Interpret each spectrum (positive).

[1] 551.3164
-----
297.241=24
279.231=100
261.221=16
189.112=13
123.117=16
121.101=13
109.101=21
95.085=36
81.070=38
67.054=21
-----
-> Candidate ion formulas, none certain: C25H47N2O11+ 0.62. Under C25H47N2O11+: fragment formulas: 297.241 C18H33O3+, 279.231 C18H31O2+, 261.221 C18H29O+, 189.112 C9H17O4+, 123.117 C9H15+, 121.101 C9H13+, 109.101 C8H13+, 95.085 C7H11+, 81.070 C6H9+, 67.054 C5H7+. It comes off at 288 s.

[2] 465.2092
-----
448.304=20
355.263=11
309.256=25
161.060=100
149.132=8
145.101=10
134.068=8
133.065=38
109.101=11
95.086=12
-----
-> Low-mass fragments fit 149.132 C11H17+, 145.101 C11H13+, 109.101 C8H13+, 95.086 C7H11+. It comes off at 288 s.

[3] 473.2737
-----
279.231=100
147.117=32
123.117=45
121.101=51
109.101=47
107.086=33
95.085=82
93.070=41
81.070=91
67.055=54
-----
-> Tentative composition C24H41O9+. Confidence 0.64. It comes off at 288 s.
Peaks: m/z 67.055 C5H7+; m/z 81.070 C6H9+; m/z 93.070 C7H9+; m/z 95.085 C7H11+; m/z 107.086 C8H11+; m/z 109.101 C8H13+; m/z 121.101 C9H13+; m/z 123.117 C9H15+; m/z 147.117 C11H15+; m/z 279.231 C18H31O2+

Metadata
Source: Homo sapiens
Instrument: Q Exactive
Material: urine
Method: C18 RP-UHPLC, positive mode, Q Exactive
Clinical group: no diabetes, overweight
Project: IIN - Seed Urine Data
Keywords: Urine, Diabetes, Human
